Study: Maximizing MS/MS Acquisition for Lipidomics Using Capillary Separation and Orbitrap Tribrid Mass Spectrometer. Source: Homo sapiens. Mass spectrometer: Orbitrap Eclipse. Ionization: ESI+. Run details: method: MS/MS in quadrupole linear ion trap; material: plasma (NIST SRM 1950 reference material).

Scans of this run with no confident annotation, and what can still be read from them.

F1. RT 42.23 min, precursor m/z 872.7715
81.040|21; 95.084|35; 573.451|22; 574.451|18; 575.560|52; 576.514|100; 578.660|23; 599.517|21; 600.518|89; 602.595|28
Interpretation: The ion is C55H102NO6+.

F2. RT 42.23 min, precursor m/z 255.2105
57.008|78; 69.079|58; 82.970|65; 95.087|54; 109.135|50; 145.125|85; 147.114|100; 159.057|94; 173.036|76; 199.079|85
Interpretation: No confident formula. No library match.

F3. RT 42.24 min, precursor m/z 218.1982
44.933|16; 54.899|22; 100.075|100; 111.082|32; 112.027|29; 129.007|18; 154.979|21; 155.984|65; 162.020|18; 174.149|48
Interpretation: No confident formula. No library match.

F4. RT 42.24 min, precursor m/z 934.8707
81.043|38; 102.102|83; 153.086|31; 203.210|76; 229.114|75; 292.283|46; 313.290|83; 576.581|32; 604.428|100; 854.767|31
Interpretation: Ion formula probably C59H114NO6+. The selected precursor is its M+2 isotope peak.

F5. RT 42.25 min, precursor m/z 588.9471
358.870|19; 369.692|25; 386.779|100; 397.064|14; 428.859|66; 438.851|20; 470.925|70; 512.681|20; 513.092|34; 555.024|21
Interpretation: Reads as inorganic or metal-containing ion. Estimated probability 0.65.

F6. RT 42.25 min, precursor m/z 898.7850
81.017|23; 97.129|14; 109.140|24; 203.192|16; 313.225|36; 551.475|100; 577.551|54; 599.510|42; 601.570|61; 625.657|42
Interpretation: The ion is C57H104NO6+.

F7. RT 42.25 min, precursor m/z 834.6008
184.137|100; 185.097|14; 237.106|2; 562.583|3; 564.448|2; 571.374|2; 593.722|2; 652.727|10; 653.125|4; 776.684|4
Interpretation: Ion formula probably C48H85NO8P+. Estimated probability 0.74.

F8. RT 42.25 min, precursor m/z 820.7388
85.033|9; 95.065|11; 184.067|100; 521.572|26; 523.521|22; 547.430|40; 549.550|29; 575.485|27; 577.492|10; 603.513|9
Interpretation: Ion formula probably C51H98NO6+. A better scan would help confirm this. Much of the strong signal is not assigned to this ion.

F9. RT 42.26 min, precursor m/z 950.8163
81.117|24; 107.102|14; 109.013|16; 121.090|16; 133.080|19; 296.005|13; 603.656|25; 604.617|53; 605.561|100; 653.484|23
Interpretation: Ion formula probably C61H108NO6+.

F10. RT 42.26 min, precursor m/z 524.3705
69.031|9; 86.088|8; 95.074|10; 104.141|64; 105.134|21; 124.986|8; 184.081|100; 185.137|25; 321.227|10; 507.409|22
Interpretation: Ion formula probably C26H55NO7P+. Much of the strong signal is not assigned to this ion.

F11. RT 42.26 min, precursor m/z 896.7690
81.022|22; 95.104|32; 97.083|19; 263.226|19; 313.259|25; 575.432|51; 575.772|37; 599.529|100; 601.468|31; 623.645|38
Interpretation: Ion formula probably C57H102NO6+.

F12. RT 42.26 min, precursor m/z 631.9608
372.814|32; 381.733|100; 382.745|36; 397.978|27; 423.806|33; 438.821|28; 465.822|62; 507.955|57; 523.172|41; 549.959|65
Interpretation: Reads as inorganic or metal-containing ion. Estimated probability 0.65.

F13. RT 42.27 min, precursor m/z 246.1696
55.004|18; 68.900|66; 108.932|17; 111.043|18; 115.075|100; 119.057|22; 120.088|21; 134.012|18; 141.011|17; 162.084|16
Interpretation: Ion formula probably C12H24NO4+. Much of the strong signal is not assigned to this ion.

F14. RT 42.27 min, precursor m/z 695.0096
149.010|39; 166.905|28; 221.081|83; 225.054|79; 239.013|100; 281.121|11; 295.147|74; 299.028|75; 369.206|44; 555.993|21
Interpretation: Reads as inorganic or metal-containing ion. A better scan would help confirm this. Estimated probability 0.72.

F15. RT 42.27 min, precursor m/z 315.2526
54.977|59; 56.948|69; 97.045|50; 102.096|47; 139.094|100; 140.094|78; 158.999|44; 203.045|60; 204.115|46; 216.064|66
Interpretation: The ion is C18H35O4+. A better scan would help confirm this. Much of the strong signal is not assigned to this ion.

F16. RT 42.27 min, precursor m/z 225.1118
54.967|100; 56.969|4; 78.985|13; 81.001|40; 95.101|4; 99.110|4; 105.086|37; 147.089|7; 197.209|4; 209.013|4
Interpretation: The ion is C12H17O4+. A better scan would help confirm this.

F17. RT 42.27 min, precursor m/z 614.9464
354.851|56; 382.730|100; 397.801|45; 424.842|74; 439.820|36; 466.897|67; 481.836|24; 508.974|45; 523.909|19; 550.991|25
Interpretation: Reads as inorganic or metal-containing ion. Estimated probability 0.65.

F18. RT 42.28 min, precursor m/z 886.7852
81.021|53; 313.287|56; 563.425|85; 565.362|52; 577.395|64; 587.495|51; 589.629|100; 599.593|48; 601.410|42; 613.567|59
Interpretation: The ion is C56H104NO6+.

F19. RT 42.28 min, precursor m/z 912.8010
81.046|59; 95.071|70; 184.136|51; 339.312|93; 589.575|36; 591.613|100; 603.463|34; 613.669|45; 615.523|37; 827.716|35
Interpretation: Ion formula probably C58H106NO6+.

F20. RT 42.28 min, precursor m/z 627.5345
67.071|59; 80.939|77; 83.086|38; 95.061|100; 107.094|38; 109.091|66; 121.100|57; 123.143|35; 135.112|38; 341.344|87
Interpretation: Ion formula probably C41H71O4+.

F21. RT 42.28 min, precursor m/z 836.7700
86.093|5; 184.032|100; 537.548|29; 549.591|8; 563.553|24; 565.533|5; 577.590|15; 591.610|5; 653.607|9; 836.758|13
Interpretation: The ion is C52H102NO6+. A better scan would help confirm this.

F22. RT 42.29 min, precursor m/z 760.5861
86.069|5; 103.979|1; 125.024|2; 184.065|100; 185.070|27; 186.112|12 (C9H16NO3+)
Interpretation: Ion formula probably C42H83NO8P+. Estimated probability 0.53.

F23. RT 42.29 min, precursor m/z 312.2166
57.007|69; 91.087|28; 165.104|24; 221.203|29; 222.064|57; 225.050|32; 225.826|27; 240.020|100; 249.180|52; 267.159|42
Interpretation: Ion formula probably C17H30NO4+. Much of the strong signal is not assigned to this ion.

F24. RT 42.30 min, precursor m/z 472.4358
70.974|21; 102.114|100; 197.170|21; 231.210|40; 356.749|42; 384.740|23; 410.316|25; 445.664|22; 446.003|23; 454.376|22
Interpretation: Ion formula probably C28H58NO4+. Much of the strong signal is not assigned to this ion.

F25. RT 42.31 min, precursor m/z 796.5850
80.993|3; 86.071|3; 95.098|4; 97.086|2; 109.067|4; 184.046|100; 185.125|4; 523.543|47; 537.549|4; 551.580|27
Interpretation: Ion formula probably C45H83NO8P+. A better scan would help confirm this.

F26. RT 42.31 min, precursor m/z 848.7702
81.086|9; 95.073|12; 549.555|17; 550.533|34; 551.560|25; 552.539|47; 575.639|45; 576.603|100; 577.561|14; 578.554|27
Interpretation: Ion formula probably C53H102NO6+.

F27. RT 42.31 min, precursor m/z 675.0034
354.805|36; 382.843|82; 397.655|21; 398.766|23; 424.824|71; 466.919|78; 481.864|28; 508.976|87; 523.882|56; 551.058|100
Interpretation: Reads as inorganic or metal-containing ion. Estimated probability 0.65.

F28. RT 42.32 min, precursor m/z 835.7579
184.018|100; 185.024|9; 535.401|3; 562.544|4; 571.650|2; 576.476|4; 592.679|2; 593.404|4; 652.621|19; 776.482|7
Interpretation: Ion formula probably C52H100NO6+. The selected precursor is its M+1 isotope peak.

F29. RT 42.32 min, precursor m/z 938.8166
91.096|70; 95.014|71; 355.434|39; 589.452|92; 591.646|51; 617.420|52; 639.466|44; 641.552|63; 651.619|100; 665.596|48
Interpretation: Ion formula probably C60H108NO6+. Much of the strong signal is not assigned to this ion.

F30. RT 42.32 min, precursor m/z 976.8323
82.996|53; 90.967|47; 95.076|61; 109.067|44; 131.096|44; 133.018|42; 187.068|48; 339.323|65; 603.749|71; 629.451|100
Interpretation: Ion formula probably C63H110NO6+. Much of the strong signal is not assigned to this ion.
